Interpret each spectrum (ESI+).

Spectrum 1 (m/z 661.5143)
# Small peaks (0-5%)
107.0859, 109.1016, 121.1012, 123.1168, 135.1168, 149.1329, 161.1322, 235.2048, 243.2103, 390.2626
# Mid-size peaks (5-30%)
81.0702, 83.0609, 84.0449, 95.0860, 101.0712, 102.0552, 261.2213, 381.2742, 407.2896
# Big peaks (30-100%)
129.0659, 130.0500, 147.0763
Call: Fragments: 130.0500 C5H8NO3+, 129.0659 C5H9N2O2+. Ion C39H69N2O6+, likely [M+H]+ of C39H68N2O6; structure open. RT = 16.2 min.
Chance of each structure for C39H68N2O6 [M+H]+: 9% CCCCCC=CCC=CCCCCCCCC(=O)OC(C=CCCCCCC)CCCCCCC(=O)NC(CCC(N)=O)C(=O)O (in silico) | 6% CCCCCC=CCC=CC(CCCCCCC(=O)NC(CCC(N)=O)C(=O)O)OC(=O)CCCCCCCC=CCCCCCC (in silico) | 85% other

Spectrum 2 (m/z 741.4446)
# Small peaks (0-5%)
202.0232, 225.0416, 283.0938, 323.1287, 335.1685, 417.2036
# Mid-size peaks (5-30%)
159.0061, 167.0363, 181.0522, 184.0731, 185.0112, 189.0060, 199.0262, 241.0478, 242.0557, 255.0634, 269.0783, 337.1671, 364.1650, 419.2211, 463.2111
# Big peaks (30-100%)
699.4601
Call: Ion formula probably C41H67NaO8P+. Another ion of the same compound would help confirm this. Some main peaks are unassigned, so the spectrum may be mixed. RT = 16.3 min

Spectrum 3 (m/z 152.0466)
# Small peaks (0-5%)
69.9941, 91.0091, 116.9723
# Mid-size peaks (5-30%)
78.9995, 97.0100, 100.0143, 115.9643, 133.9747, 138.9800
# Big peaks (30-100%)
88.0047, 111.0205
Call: Ion formula probably C4H11NO3P+. Another ion of the same compound would help confirm this. Some main peaks are unassigned, so the spectrum may be mixed. RT = 16.3 min

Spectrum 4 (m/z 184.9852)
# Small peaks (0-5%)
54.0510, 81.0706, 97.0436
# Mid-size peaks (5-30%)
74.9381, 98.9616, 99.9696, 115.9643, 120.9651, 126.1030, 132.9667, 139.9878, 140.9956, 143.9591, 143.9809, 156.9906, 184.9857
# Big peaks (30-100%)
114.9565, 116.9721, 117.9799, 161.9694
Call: Likely inorganic or metal-containing ion. RT = 16.3 min

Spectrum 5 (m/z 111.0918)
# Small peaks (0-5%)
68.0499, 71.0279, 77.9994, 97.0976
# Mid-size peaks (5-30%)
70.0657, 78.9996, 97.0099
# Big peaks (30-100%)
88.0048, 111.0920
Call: Composition C6H11N2+; not identified further. This scan alone may not settle the call. RT = 16.3 min

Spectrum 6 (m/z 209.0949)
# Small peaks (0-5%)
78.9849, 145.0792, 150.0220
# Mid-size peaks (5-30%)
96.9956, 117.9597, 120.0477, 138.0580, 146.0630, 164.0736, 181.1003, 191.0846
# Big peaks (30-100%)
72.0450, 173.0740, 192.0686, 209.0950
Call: Losses from the precursor: NH3 to 192.0686, H2O to 191.0846, 2 H2O to 173.0740. Ion formula probably C7H17N2O3S+. This spectrum alone may not be enough to confirm it. RT = 16.3 min

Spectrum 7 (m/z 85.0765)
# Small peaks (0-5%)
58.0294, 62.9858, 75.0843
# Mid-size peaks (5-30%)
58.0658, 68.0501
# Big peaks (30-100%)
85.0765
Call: Losses from the precursor: NH3 to 68.0501, HCN to 58.0658. By mass alone: 68.0501 C4H6N+, 58.0658 C3H8N+. RT = 16.3 min

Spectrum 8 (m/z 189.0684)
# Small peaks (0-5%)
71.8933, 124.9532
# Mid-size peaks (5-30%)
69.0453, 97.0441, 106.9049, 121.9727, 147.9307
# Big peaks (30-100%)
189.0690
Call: Ion formula probably C7H13N2O2S+. This scan alone may not settle the call. RT = 16.3 min

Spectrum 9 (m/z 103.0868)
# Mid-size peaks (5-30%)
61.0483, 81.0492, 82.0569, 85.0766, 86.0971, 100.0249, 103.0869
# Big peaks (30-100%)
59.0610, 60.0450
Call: Peaks explained: 60.0450 C2H6NO+, 59.0610 C2H7N2+. Ion C4H11N2O+, likely [M+H]+ of C4H10N2O; structure open. RT = 16.3 min.
Chance of each structure for C4H10N2O [M+H]+: 9% 2,5-dimethyl-1,3,4-oxadiazolidine, CC1NNC(C)O1 | 3% 3,5-dimethyl-1,2,4-oxadiazolidine, CC1NOC(C)N1 | 88% other

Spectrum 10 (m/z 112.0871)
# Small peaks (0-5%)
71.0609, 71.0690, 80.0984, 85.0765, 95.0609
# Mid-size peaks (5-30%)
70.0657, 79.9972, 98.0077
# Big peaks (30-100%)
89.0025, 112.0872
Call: Ion C5H10N3+, likely [M+H]+ of C5H9N3; structure open. RT = 16.4 min

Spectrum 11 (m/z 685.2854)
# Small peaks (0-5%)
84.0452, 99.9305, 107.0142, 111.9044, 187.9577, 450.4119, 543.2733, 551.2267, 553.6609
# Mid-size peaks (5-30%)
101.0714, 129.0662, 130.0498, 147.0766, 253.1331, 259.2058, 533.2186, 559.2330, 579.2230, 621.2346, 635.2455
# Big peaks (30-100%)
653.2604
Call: Losses from the precursor: CH4O to 653.2604. By mass alone: 147.0766 C5H11N2O3+, 130.0498 C5H8NO3+, 129.0662 C5H9N2O2+, 101.0714 C4H9N2O+. RT = 16.4 min

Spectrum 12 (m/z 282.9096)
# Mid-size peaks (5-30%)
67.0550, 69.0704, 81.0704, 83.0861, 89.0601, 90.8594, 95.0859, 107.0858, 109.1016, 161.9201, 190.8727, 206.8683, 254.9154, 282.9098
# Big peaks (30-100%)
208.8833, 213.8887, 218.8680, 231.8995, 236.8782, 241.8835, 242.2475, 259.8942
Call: Likely inorganic or metal-containing ion. RT = 16.4 min

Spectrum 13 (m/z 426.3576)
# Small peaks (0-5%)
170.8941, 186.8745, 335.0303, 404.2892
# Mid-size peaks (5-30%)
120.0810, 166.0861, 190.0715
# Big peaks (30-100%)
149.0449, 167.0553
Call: Likely siloxane background ion. RT = 16.4 min

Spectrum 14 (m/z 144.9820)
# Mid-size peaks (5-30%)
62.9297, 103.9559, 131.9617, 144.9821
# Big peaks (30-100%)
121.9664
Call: Likely inorganic or metal-containing ion. RT = 16.4 min

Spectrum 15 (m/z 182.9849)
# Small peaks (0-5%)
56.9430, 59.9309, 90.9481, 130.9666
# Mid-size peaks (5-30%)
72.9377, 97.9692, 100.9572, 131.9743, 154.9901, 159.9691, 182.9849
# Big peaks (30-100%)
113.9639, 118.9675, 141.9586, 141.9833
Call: Reads as iron adduct ion (FeC5H7N2O2+). RT = 16.4 min

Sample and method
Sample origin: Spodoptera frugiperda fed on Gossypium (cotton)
MS platform: Q Exactive
Preparation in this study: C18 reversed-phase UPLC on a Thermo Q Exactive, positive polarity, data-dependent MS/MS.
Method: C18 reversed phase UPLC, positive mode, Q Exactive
Material: larval faeces
Title: Massive Cotton pos gutcontent faeces
MassIVE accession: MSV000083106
